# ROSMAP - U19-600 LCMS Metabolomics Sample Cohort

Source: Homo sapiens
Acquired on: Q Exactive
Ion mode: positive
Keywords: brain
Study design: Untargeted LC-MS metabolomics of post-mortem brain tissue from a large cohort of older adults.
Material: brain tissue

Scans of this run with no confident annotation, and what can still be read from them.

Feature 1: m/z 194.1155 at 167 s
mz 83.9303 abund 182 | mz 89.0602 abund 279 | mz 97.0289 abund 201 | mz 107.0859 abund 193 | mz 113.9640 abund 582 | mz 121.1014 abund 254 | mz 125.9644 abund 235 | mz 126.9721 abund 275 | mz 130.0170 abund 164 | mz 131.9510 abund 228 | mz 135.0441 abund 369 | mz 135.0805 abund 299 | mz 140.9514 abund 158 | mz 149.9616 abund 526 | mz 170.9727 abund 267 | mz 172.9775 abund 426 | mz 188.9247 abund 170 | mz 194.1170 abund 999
Reads as inorganic or metal-containing ion. This scan alone may not settle the call.

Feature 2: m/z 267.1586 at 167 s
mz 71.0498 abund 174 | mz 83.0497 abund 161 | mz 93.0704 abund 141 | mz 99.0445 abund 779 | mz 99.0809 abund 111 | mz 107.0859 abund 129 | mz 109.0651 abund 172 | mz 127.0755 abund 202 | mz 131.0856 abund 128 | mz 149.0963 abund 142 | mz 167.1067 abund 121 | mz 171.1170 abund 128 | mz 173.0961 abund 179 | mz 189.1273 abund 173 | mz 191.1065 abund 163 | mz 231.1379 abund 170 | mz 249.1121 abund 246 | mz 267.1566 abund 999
Losses from the precursor: 2 H2O to 231.1379. Fragments with one fitting formula: 149.0963 C10H13O+, 131.0856 C10H11+, 127.0755 C7H11O2+, 109.0651 C7H9O+, 107.0859 C8H11+, 99.0809 C6H11O+, 99.0445 C5H7O2+, 93.0704 C7H9+, 83.0497 C5H7O+. No confident formula. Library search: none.

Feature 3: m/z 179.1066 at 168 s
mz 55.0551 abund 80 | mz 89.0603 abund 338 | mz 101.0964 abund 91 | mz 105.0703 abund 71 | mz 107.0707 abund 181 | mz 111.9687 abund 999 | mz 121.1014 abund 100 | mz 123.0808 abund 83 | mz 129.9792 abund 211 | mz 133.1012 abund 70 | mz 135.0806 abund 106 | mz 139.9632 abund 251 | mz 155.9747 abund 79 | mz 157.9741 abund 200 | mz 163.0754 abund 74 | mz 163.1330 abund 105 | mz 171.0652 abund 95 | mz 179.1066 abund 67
Likely formula C11H14O2 ([M+H]+, ion C11H15O2+). Some main peaks are unassigned, so the spectrum may be mixed.

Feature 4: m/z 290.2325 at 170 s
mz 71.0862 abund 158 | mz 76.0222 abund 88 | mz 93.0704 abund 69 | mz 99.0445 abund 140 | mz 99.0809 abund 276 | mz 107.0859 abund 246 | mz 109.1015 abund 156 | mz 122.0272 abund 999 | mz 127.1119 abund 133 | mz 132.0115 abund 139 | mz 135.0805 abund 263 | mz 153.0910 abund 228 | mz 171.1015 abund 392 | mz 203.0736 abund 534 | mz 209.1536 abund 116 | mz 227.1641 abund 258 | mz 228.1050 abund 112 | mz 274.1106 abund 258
Likely formula C15H28O4 ([M+NH4]+, ion C15H32NO4+). Some main peaks are unassigned, so the spectrum may be mixed.

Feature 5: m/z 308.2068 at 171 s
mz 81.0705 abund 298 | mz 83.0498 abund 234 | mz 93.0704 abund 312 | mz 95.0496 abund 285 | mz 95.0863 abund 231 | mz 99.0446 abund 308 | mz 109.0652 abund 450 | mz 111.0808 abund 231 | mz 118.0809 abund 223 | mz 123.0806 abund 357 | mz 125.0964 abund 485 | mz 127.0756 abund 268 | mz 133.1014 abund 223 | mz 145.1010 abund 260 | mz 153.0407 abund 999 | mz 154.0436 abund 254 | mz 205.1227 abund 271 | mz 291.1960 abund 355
Best ion formula, uncertain: C14H30NO6+.
Peak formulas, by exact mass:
  205.1227 C13H17O2+
  153.0407 C4H9O6+
  145.1010 C11H13+
  133.1014 C10H13+
  127.0756 C7H11O2+
  125.0964 C8H13O+
  123.0806 C8H11O+
  111.0808 C7H11O+
  109.0652 C7H9O+
  99.0446 C5H7O2+
  95.0863 C7H11+
  95.0496 C6H7O+
  93.0704 C7H9+
  83.0498 C5H7O+
  81.0705 C6H9+

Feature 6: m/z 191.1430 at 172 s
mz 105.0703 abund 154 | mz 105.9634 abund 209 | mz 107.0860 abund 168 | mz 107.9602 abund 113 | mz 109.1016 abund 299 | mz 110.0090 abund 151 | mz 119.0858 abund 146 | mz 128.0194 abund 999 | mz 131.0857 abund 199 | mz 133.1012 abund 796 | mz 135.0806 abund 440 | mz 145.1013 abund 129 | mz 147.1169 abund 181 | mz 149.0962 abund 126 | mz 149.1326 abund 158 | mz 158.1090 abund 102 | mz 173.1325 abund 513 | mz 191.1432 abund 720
Composition C13H19O+; not identified further.
Peak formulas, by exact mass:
  191.1432 C13H19O+ (precursor)
  173.1325 C13H17+ (H2O lost)
  158.1090 C12H14+•
  149.1326 C11H17+ (C2H2O lost)
  149.0962 C10H13O+ (C3H6 lost)
  147.1169 C11H15+ (C2H4O lost)
  145.1013 C11H13+ (C2H6O lost)
  135.0806 C9H11O+ (C4H8 lost)
  133.1012 C10H13+ (C3H6O lost)
  131.0857 C10H11+ (C3H8O lost)
  119.0858 C9H11+ (C4H8O lost)
  109.1016 C8H13+ (C5H6O lost)
  107.0860 C8H11+ (C5H8O lost)
  105.0703 C8H9+ (C5H10O lost)

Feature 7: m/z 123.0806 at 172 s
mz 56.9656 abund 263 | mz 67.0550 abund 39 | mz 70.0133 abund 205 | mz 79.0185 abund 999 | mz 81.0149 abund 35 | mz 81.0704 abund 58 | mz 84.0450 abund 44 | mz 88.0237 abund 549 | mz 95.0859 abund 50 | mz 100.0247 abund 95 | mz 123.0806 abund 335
Likely formula C8H10O ([M+H]+, ion C8H11O+).

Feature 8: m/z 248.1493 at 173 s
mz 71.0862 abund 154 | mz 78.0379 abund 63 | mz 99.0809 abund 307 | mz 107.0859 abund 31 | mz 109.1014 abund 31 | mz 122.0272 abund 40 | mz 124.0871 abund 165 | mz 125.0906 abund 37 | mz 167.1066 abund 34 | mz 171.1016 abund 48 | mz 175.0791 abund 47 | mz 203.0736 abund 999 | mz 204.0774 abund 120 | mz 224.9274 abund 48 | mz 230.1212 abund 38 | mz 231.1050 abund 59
Composition C11H22NO5+; not identified further. This scan alone may not settle the call. Some main peaks are unassigned, so the spectrum may be mixed.

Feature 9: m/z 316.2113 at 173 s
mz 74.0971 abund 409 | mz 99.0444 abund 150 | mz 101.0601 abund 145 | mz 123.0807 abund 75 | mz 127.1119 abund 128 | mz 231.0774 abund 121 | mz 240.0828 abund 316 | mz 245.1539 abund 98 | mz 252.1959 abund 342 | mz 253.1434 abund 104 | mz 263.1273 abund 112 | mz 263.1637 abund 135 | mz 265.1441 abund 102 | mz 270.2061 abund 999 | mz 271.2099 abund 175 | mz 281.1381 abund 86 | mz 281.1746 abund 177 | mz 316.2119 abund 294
Composition C16H30NO5+; not identified further.

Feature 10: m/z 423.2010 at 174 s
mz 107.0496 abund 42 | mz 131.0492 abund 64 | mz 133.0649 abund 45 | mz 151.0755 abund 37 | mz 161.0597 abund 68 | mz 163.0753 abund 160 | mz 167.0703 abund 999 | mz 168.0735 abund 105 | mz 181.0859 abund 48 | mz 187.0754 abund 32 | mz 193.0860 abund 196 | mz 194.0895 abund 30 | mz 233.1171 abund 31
[M+H]+ of C22H30O8; best candidate, uncertain: 5,5'-Dimethoxysecoisolariciresinol, COc1cc(CC(CO)C(CO)Cc2cc(OC)c(O)c(OC)c2)cc(OC)c1O. Class: Dibenzylbutane lignans.
Peak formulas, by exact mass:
  193.0860 C11H13O3+
  181.0859 C10H13O3+
  167.0703 C9H11O3+
  163.0753 C10H11O2+
  161.0597 C10H9O2+
  133.0649 C9H9O+
  131.0492 C9H7O+
  107.0496 C7H7O+
Structure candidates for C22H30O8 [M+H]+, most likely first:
  5,5'-Dimethoxysecoisolariciresinol, COc1cc(CC(CO)C(CO)Cc2cc(OC)c(O)c(OC)c2)cc(OC)c1O (0.56)
  COc1cc(CC(O)C(O)CC(O)CCc2cc(OC)c(O)c(OC)c2)ccc1O (0.04)
  other (0.40)

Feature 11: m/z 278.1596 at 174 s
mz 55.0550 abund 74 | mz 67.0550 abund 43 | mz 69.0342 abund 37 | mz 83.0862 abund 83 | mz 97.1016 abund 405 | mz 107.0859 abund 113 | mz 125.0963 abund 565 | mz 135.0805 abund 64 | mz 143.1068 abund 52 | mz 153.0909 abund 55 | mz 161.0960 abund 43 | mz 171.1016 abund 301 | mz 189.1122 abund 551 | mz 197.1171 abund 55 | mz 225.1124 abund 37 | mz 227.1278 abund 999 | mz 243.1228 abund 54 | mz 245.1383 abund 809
Likely formula C12H20O6 ([M+NH4]+, ion C12H24NO6+).
Peak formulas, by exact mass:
  243.1228 C12H19O5+ (H2O + NH3 lost)
  197.1171 C11H17O3+ (CH7NO3 lost)
  189.1122 C9H17O4+ (C3H7NO2 lost)
  171.1016 C9H15O3+
  161.0960 C11H13O+
  153.0909 C9H13O2+
  143.1068 C8H15O2+
  135.0805 C9H11O+
  125.0963 C8H13O+
  107.0859 C8H11+
  97.1016 C7H13+
  83.0862 C6H11+
  67.0550 C5H7+
  55.0550 C4H7+

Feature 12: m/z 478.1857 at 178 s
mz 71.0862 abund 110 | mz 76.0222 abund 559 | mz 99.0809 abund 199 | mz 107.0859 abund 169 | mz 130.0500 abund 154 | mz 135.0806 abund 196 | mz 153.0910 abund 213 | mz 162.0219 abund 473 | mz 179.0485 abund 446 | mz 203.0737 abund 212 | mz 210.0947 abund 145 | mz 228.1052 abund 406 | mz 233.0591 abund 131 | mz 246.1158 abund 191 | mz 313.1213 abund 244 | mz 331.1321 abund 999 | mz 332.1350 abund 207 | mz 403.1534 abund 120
Likely formula C19H31N3O9S ([M+H]+, ion C19H32N3O9S+). Class: Carboxylic acids and derivatives.
Peak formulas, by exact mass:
  403.1534 C17H27N2O7S+ (C2H5NO2 lost)
  228.1052 C11H18NO2S+
  210.0947 C11H16NOS+
  179.0485 C5H11N2O3S+
  162.0219 C5H8NO3S+
  153.0910 C9H13O2+
  135.0806 C9H11O+
  130.0500 C5H8NO3+
  107.0859 C8H11+
  99.0809 C6H11O+
  76.0222 C2H6NS+
  71.0862 C5H11+
Structure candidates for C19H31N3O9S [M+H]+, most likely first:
  CCCCCC(=O)C(CC(=O)O)SCC(NC(=O)CCC(N)C(=O)O)C(=O)NCC(=O)O (in silico) (0.05)
  NC(CCC(=O)NC(CSC1CC(=O)OC1CCCCCO)C(=O)NCC(=O)O)C(=O)O (in silico) (0.04)
  CCCCCC(=O)CC(SCC(NC(=O)CCC(N)C(=O)O)C(=O)NCC(=O)O)C(=O)O (in silico) (0.03)
  other (0.88)

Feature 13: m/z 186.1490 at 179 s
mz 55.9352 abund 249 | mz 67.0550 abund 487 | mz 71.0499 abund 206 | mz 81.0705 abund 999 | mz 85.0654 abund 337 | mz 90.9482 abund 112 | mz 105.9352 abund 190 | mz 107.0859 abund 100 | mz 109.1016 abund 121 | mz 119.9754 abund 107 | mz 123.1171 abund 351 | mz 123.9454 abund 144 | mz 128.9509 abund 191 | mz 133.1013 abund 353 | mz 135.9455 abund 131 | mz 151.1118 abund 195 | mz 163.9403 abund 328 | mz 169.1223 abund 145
Likely formula C10H16O2 ([M+NH4]+, ion C10H20NO2+).
Peak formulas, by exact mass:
  169.1223 C10H17O2+ (NH3 lost)
  151.1118 C10H15O+ (H2O + NH3 lost)
  133.1013 C10H13+ (2 H2O + NH3 lost)
  123.1171 C9H15+ (CH5NO2 lost)
  109.1016 C8H13+ (C2H7NO2 lost)
  107.0859 C8H11+ (C2H9NO2 lost)
  85.0654 C5H9O+
  81.0705 C6H9+
  71.0499 C4H7O+
  67.0550 C5H7+

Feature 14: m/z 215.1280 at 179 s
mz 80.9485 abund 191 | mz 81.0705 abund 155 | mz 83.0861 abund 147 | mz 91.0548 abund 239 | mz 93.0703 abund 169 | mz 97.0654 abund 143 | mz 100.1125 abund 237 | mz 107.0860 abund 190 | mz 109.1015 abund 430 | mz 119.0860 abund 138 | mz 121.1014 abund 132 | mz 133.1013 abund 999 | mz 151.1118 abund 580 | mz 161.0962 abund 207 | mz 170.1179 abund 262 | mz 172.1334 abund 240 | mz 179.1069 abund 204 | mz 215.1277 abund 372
A weak lead: FA 11:2;O2, C11H18O4, [M+H]+.
Peak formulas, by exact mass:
  215.1277 C11H19O4+ (precursor)
  179.1069 C11H15O2+ (2 H2O lost)
  161.0962 C11H13O+ (3 H2O lost)
  151.1118 C10H15O+ (CH2O2 + H2O lost)
  133.1013 C10H13+ (CH6O4 lost)
  121.1014 C9H13+ (C2H6O4 lost)
  119.0860 C9H11+ (C2H8O4 lost)
  109.1015 C8H13+
  107.0860 C8H11+
  97.0654 C6H9O+
  93.0703 C7H9+
  91.0548 C7H7+
  83.0861 C6H11+
  81.0705 C6H9+

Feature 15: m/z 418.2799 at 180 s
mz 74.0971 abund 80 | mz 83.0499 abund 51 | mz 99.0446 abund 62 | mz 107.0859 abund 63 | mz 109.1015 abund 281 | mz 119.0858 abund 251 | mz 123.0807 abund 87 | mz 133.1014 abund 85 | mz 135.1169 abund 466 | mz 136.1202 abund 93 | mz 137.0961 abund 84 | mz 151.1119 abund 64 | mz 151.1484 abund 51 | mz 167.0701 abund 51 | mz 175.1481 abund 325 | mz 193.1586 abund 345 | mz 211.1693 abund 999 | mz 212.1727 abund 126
Likely formula C21H36O7 ([M+NH4]+, ion C21H40NO7+).
Peak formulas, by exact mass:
  211.1693 C13H23O2+
  193.1586 C13H21O+
  175.1481 C13H19+
  167.0701 C9H11O3+
  151.1484 C11H19+
  151.1119 C10H15O+
  137.0961 C9H13O+
  135.1169 C10H15+
  133.1014 C10H13+
  123.0807 C8H11O+
  119.0858 C9H11+
  109.1015 C8H13+
  107.0859 C8H11+
  99.0446 C5H7O2+
  83.0499 C5H7O+

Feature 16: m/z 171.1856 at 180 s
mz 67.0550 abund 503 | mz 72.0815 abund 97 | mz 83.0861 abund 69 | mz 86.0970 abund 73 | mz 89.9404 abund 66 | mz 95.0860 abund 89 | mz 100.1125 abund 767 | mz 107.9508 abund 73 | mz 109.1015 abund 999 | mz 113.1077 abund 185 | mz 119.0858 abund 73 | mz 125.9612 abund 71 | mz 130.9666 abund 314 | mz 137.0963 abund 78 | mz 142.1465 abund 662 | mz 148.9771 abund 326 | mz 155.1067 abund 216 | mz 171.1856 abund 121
Likely formula C10H22N2 ([M+H]+, ion C10H23N2+).
Peak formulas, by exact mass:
  171.1856 C10H23N2+ (precursor)
  113.1077 C6H13N2+ (C4H10 lost)
  100.1125 C6H14N+ (C4H9N lost)
  86.0970 C5H12N+ (C5H11N lost)
  83.0861 C6H11+ (C4H12N2 lost)
  72.0815 C4H10N+ (C6H13N lost)
  67.0550 C5H7+

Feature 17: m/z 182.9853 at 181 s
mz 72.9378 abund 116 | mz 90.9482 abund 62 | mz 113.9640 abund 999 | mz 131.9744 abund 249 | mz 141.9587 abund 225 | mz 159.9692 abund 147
Reads as inorganic or metal-containing ion.

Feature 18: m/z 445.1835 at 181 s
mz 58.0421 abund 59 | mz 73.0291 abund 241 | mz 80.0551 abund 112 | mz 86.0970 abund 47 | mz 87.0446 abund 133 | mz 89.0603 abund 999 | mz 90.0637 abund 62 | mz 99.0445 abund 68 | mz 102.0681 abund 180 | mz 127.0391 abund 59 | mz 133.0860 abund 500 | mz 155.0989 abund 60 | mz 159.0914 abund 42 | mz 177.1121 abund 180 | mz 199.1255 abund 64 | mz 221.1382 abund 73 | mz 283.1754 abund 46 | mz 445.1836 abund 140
Best ion formula, uncertain: C22H30NaO8+. This scan alone may not settle the call.
Peak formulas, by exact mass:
  445.1836 C22H30NaO8+ (precursor)
  221.1382 C10H21O5+
  177.1121 C8H17O4+
  133.0860 C6H13O3+
  127.0391 C6H7O3+
  99.0445 C5H7O2+
  89.0603 C4H9O2+
  87.0446 C4H7O2+
  73.0291 C3H5O2+

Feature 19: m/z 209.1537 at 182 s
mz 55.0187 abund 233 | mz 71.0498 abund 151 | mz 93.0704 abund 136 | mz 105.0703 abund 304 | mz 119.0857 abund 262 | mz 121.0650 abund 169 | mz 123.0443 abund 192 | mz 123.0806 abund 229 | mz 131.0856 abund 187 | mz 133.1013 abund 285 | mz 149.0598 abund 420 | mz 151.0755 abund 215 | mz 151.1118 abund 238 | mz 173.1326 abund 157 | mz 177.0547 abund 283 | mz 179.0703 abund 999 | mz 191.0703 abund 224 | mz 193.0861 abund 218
Likely formula C13H20O2 ([M+H]+, ion C13H21O2+).
Peak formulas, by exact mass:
  173.1326 C13H17+ (2 H2O lost)
  151.1118 C10H15O+ (C3H6O lost)
  151.0755 C9H11O2+ (C4H10 lost)
  133.1013 C10H13+ (C3H8O2 lost)
  131.0856 C10H11+ (C3H10O2 lost)
  123.0806 C8H11O+ (C5H10O lost)
  123.0443 C7H7O2+ (C6H14 lost)
  121.0650 C8H9O+ (C5H12O lost)
  119.0857 C9H11+ (C4H10O2 lost)
  105.0703 C8H9+
  93.0704 C7H9+
  71.0498 C4H7O+
  55.0187 C3H3O+

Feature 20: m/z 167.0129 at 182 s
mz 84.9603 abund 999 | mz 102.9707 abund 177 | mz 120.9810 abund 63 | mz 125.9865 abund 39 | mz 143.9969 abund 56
Reads as inorganic or metal-containing ion.

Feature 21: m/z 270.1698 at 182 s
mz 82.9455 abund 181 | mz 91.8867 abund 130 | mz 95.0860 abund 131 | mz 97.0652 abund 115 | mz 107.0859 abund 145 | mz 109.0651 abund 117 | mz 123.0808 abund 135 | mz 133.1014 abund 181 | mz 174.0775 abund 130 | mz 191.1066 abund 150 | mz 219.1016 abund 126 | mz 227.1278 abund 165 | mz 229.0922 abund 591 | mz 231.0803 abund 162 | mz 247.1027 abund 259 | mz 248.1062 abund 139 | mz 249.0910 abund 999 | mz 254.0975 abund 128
Best ion formula, uncertain: C14H24NO4+. Another ion of the same compound would help confirm this. Some main peaks are unassigned, so the spectrum may be mixed.

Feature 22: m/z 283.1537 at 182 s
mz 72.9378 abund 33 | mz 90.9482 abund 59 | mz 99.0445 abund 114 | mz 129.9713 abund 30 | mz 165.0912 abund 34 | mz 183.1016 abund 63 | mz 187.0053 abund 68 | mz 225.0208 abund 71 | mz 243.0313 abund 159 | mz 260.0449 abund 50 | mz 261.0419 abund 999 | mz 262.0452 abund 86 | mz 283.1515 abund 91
Best ion formula, uncertain: C15H23O5+. This scan alone may not settle the call. Some main peaks are unassigned, so the spectrum may be mixed.

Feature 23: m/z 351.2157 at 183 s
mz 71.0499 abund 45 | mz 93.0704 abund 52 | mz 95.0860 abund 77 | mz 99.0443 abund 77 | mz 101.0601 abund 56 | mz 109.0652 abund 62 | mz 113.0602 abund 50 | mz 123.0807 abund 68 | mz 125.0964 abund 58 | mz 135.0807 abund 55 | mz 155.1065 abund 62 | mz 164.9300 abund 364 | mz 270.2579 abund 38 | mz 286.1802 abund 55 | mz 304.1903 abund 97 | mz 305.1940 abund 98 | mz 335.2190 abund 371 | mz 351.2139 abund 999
Fragments with one fitting formula: 135.0807 C9H11O+, 125.0964 C8H13O+, 123.0807 C8H11O+, 113.0602 C6H9O2+, 109.0652 C7H9O+, 101.0601 C5H9O2+, 99.0443 C5H7O2+, 95.0860 C7H11+, 93.0704 C7H9+. No confident formula. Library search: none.

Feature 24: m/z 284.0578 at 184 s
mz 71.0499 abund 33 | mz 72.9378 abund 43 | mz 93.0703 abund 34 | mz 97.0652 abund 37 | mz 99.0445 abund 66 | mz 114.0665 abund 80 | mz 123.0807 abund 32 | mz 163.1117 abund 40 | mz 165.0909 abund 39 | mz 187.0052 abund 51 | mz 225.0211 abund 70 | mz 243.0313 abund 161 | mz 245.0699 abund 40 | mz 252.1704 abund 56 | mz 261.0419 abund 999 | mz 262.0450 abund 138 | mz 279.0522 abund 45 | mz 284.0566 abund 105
Fragments with one fitting formula: 99.0445 C5H7O2+. No confident formula. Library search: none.

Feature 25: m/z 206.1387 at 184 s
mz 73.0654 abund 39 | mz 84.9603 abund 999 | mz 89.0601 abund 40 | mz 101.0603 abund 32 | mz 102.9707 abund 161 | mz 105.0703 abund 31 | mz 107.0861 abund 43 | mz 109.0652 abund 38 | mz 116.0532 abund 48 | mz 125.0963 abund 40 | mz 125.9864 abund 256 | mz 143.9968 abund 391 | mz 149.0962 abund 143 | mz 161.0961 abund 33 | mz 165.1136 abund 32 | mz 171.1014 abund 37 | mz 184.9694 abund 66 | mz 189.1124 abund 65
Composition C9H20NO4+; not identified further. Some main peaks are unassigned, so the spectrum may be mixed.
